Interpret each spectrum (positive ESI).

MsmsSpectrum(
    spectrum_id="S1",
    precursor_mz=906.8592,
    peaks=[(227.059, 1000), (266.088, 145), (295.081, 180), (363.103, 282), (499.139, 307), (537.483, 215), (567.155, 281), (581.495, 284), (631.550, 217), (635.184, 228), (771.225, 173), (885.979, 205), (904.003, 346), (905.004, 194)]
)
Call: Best ion formula, uncertain: C57H112NO6+. A better scan would help confirm this. Eluted at 710 s.

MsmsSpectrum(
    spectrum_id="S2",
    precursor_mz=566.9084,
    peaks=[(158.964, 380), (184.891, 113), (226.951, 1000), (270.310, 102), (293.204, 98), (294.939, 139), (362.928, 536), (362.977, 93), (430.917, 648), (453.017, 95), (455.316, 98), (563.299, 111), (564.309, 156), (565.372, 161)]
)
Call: Likely inorganic or metal-containing ion. A better scan would help confirm this. Confidence 0.69. Eluted at 659 s.

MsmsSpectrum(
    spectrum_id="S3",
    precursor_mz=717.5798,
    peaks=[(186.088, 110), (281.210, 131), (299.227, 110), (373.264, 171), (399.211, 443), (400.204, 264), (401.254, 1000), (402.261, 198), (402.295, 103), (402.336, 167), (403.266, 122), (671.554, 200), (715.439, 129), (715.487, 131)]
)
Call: Best ion formula, uncertain: C43H82KO5+. This ion alone may not settle the call. Some main peaks are unassigned, so the spectrum may be mixed. Eluted at 514 s.

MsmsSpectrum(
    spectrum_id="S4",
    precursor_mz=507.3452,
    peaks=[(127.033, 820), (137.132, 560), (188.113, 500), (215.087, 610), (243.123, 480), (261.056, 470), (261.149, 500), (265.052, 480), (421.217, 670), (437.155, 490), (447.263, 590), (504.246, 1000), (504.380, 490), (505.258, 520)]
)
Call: Best ion formula, uncertain: C26H52O7P+. This ion alone may not settle the call. Eluted at 383 s.

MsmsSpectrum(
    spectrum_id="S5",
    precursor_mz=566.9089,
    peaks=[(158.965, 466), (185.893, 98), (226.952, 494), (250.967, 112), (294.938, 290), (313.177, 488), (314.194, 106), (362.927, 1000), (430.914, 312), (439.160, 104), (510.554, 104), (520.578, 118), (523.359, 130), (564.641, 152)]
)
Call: Likely inorganic or metal-containing ion. A better scan would help confirm this. Confidence 0.71. Eluted at 691 s.

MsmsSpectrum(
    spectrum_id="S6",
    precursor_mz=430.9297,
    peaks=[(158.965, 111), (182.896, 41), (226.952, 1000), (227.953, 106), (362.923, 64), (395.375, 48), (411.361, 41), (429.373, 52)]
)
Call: Likely inorganic or metal-containing ion. A better scan would help confirm this. Confidence 0.58. Eluted at 641 s.

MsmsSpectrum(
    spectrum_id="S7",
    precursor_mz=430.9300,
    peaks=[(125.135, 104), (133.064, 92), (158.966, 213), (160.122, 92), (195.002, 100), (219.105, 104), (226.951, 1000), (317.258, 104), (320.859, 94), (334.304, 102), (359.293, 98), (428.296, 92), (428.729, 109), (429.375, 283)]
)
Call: Likely inorganic or metal-containing ion. A better scan would help confirm this. Confidence 0.73. Eluted at 616 s.

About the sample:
Organism: Cyanobacteria
Mass spectrometer: maXis
Preparation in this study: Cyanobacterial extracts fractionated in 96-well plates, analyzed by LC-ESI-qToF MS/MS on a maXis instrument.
Method: LC-ESI-qToF MS/MS, maXis
Data set: Cyanobacteria
Accession: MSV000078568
